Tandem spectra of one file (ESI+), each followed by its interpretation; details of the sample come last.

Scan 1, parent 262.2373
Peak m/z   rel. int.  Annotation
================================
58.066     1          C3H8N+
71.086     2          C5H11+ (C9H21NO3 lost)
74.060     3          C3H8NO+ (C11H24O2 lost)
86.060     1          C4H8NO+ (C10H24O2 lost)
88.075     1          C4H10NO+ (C10H22O2 lost)
118.086    1          C5H12NO2+ (C9H20O lost)
122.081    5          C4H12NO3+ (C10H20 lost)
131.150    1
214.217    13         C13H28NO+ (CH4O2 lost)
215.220    1
262.238    100        precursor
Interpretation: Tentatively N,N-bis(2-hydroxyethyl)decan-1-amine oxide, CCCCCCCCCC[N+]([O-])(CCO)CCO or a related isomer (C14H31NO3, [M+H]+). (p = 0.62). RT = 15.8 min.
Structure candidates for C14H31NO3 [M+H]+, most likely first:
- N,N-bis(2-hydroxyethyl)decan-1-amine oxide, CCCCCCCCCC[N+]([O-])(CCO)CCO: 62%
- none of these: 38%

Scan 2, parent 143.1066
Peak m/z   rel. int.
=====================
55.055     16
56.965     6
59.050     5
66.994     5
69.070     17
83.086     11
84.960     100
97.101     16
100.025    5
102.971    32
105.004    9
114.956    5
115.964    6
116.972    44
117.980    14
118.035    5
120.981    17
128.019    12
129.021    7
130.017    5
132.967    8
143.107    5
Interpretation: C8H15O2+; most likely C8H14O2 as [M+H]+. No structure assigned. Some main peaks are unassigned, so the spectrum may be mixed. RT = 16.4 min

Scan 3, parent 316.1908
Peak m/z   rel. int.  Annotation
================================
66.023     14
66.027     11
71.086     30         C5H11+
91.055     4          C7H7+
99.081     12         C6H11O+
129.070    5          C10H9+ (C9H17NO3 lost)
133.088    13
134.096    14         C9H12N+ (C10H14O3 lost)
144.081    6          C10H10N+ (C9H16O3 lost)
151.112    100        C10H15O+ (C9H11NO2 lost)
155.086    5          C12H11+ (C7H15NO3 lost)
158.096    13         C11H12N+ (C8H14O3 lost)
172.112    21         C12H14N+ (C7H12O3 lost)
173.120    43         C12H15N+•
174.128    29         C12H16N+ (C7H10O3 lost)
182.096    10         C13H12N+ (C6H14O3 lost)
200.106    19
226.160    5          C16H20N+ (C3H6O3 lost)
254.190    5          C18H24N+ (CH2O3 lost)
272.200    61
273.203    9
316.190    83         precursor
Interpretation: C19H26NO3+; most likely C19H25NO3 as [M+H]+. No structure assigned. (p = 0.77). RT = 16.7 min

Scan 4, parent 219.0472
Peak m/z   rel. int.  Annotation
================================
53.039     15         C4H5+ (C8H6O2S lost)
77.040     4          C6H5+ phenyl
84.960     4
95.044     6
95.049     31         C6H7O+ (C6H4OS lost)
97.028     4          C5H5O2+ (C7H6S lost)
105.045    4
141.000    86         C6H5O2S+ (piece *S(=O)(=O)c1ccccc1)
191.060    5
201.165    3
219.047    100        precursor
Interpretation: Likely Diphenylsulfone, O=S(=O)(c1ccccc1)c1ccccc1 (C12H10O2S, [M+H]+). Class: Benzene and substituted derivatives. (p = 0.89). RT = 15.3 min.
Structure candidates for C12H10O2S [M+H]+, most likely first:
- Diphenylsulfone, O=S(=O)(c1ccccc1)c1ccccc1: 89%
- none of these: 11%

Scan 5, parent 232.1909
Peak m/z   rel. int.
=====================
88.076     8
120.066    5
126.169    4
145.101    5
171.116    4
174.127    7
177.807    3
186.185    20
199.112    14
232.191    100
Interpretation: C12H26NO3+; most likely C12H25NO3 as [M+H]+. No structure assigned. RT = 14.5 min

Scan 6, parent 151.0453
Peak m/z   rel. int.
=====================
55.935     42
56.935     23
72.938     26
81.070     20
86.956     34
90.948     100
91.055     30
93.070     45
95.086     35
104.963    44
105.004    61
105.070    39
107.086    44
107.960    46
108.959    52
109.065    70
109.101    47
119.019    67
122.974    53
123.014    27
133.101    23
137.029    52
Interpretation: Mass differences fit C2H4 to 123.014, CH4O to 119.019, C2H6O to 105.004. Low-mass fragments fit 105.070 C8H9+, 91.055 C7H7+. Commonly read as 91.055 (benzyl or tropylium), though other structures fit. RT = 13.3 min

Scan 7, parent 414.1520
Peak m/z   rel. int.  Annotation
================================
70.066     12         C4H8N+
72.081     55         C4H10N+
86.097     31         C5H12N+
88.040     69         C3H6NO2+
95.086     10         C7H11+
106.050    45         C3H8NO3+
109.101    11         C8H13+
119.086    12         C9H11+
120.081    56         C8H10N+
121.085    21
137.096    96         C9H13O+
155.011    15         C3H8O5P+
173.021    12         C3H10O6P+
211.133    100        C12H19O3+
212.136    11
219.150    29
220.153    33
229.144    50         C12H21O4+ (C3H8NO6P lost)
247.145    10
248.147    10
291.099    37         C12H20O6P+ (C3H9NO4 lost)
314.157    9
Interpretation: A weak lead: LPS 9:1;O, C15H28NO10P, [M+H]+. (p = 0.72). RT = 12.8 min

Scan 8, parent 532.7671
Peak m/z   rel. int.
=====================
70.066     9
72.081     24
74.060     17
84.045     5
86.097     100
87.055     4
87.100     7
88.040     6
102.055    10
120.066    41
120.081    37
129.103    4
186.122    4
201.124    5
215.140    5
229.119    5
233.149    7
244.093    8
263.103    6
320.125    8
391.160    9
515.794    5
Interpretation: Low-mass fragments fit 120.081 C8H10N+, 120.066 C4H10NO3+, 102.055 C4H8NO2+, 88.040 C3H6NO2+, 86.097 C5H12N+, 84.045 C4H6NO+, 74.060 C3H8NO+, 72.081 C4H10N+, 70.066 C4H8N+. Commonly read as 120.081 (phenylalanine immonium), 86.097 (leucine or isoleucine immonium), though other structures fit. RT = 13.9 min

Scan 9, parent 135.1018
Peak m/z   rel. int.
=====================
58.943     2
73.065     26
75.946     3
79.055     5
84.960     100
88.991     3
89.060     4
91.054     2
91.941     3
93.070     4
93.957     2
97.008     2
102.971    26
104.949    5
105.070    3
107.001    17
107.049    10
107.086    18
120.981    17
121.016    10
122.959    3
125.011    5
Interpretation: The ion is C6H15O3+. Some main peaks are unassigned, so the spectrum may be mixed. RT = 10.6 min

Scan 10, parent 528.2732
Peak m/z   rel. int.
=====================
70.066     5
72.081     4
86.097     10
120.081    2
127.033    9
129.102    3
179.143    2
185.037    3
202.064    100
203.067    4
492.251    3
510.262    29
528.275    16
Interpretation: Mass differences fit H2O to 510.262. Low-mass fragments fit 86.097 C5H12N+. RT = 12.8 min

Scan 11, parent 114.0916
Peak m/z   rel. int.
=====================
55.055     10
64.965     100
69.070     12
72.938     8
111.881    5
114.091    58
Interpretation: Tentative composition C6H12NO+. Some main peaks are unassigned, so the spectrum may be mixed. RT = 15.5 min

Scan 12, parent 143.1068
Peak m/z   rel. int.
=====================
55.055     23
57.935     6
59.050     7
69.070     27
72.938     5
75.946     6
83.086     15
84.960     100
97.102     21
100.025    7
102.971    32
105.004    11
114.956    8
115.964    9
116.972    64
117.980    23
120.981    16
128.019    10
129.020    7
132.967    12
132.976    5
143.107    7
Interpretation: C8H15O2+; most likely C8H14O2 as [M+H]+. No structure assigned. Some main peaks are unassigned, so the spectrum may be mixed. RT = 13.6 min

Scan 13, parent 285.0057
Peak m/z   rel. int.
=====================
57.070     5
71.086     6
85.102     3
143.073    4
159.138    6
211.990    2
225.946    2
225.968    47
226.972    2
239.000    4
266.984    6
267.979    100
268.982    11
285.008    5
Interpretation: Mass differences fit NH3 to 267.979. Low-mass fragments fit 71.086 C5H11+, 57.070 C4H9+. RT = 11.5 min

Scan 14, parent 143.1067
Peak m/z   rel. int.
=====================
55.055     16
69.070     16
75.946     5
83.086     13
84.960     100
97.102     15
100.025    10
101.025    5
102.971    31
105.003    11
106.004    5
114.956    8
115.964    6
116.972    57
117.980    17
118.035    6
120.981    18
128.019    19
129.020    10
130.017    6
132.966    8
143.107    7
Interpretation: C8H15O2+; most likely C8H14O2 as [M+H]+. No structure assigned. Some main peaks are unassigned, so the spectrum may be mixed. RT = 16.9 min

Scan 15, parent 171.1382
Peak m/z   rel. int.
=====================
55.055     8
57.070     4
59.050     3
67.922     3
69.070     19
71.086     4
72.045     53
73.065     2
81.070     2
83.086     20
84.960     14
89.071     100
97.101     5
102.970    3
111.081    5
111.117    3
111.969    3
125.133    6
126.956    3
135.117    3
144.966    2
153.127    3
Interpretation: C10H19O2+; most likely C10H18O2 as [M+H]+. No structure assigned. RT = 15.6 min

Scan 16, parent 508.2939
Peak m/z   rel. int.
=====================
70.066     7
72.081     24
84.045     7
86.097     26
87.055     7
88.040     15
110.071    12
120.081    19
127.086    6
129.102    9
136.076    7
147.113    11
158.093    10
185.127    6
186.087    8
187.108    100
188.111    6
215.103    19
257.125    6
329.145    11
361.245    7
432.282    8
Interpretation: Low-mass fragments fit 158.093 C6H12N3O2+, 147.113 C6H15N2O2+, 120.081 C8H10N+, 110.071 C5H8N3+, 88.040 C3H6NO2+, 87.055 C3H7N2O+, 86.097 C5H12N+, 84.045 C4H6NO+, 72.081 C4H10N+, 70.066 C4H8N+. Commonly read as 120.081 (phenylalanine immonium), 86.097 (leucine or isoleucine immonium), though other structures fit. RT = 11.6 min

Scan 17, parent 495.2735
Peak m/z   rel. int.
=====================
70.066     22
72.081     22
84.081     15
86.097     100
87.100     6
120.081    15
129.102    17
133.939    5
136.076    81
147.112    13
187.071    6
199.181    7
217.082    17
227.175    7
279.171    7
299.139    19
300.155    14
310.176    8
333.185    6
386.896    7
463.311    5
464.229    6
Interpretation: Low-mass fragments fit 136.076 C8H10NO+, 129.102 C6H13N2O+, 120.081 C8H10N+, 86.097 C5H12N+, 84.081 C5H10N+, 72.081 C4H10N+, 70.066 C4H8N+. Commonly read as 136.076 (tyrosine immonium), 86.097 (leucine or isoleucine immonium), 70.066 (proline immonium), though other structures fit. RT = 12.0 min

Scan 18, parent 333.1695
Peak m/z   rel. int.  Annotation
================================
85.029     34         C4H5O2+
95.050     12         C6H7O+
171.117    21         C13H15+ (C6H10O5 lost)
185.096    22         C13H13O+ (C6H12O4 lost)
199.112    19         C14H15O+ (C5H10O4 lost)
203.070    32         C12H11O3+ (C7H14O2 lost)
213.128    21         C15H17O+ (C4H8O4 lost)
217.122    26
219.066    13         C12H11O4+ (C7H14O lost)
225.092    19
227.069    55
231.137    37
237.129    16         C17H17O+ (C2H8O4 lost)
241.122    100
249.148    17         C15H21O3+ (C4H4O2 lost)
255.137    39
257.117    27         C16H17O3+ (C3H8O2 lost)
259.133    36         C16H19O3+ (C3H6O2 lost)
273.148    27         C17H21O3+ (C2H4O2 lost)
275.127    13
283.133    48         C18H19O3+ (CH6O2 lost)
301.144    46         C18H21O4+ (CH4O lost)
Interpretation: The ion is C19H25O5+. (p = 0.92). RT = 14.0 min

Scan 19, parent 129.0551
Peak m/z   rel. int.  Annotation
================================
55.019     23         C3H3O+ (C3H6O2 lost)
55.055     27         C4H7+ (C2H2O3 lost)
55.935     12
57.070     9          C4H9+ (C2O3 lost)
59.050     10         C3H7O+ (C3H2O2 lost)
69.070     62
71.050     5          C4H7O+ (C2H2O2 lost)
71.086     5
73.029     50         C3H5O2+ (C3H4O lost)
73.065     8          C4H9O+ (C2O2 lost)
83.086     23
88.953     6
99.004     4
101.024    100        C4H5O3+ (C2H4 lost)
105.004    7
111.081    7
111.117    11
113.019    32
115.015    93
119.019    4
119.035    8
127.035    22
Interpretation: Tentative composition C6H9O3+. May be an in-source fragment. (p = 0.58). RT = 13.9 min

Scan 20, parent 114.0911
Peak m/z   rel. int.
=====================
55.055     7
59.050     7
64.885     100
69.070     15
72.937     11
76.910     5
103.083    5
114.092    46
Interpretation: Tentative composition C6H12NO+. Some main peaks are unassigned, so the spectrum may be mixed. RT = 13.4 min

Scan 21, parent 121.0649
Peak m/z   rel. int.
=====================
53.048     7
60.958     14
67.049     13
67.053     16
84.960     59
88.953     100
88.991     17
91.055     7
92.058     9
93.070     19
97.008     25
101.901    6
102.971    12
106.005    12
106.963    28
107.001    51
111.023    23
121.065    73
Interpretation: Tentative composition C8H9O+. This spectrum alone may not be enough to confirm it. Some main peaks are unassigned, so the spectrum may be mixed. RT = 16.1 min

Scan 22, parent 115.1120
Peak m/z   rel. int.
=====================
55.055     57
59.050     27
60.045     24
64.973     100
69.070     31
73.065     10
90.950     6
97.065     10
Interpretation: C7H15O+; most likely C7H14O as [M+H]+. No structure assigned. RT = 11.3 min

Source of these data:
Organism or sample type: Pavona decussata
MS platform: ThermoTM Q-ExactiveTM mass spectrometer
Study design: Thermal stress bleaching of the coral Pavona decussata was modelled by heating aquarium water from 26 C to 35 C. Metabolite extracts were compared between groups by LC-MS.
Preparation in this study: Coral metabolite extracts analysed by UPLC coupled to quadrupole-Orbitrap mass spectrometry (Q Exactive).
Material: coral
Study: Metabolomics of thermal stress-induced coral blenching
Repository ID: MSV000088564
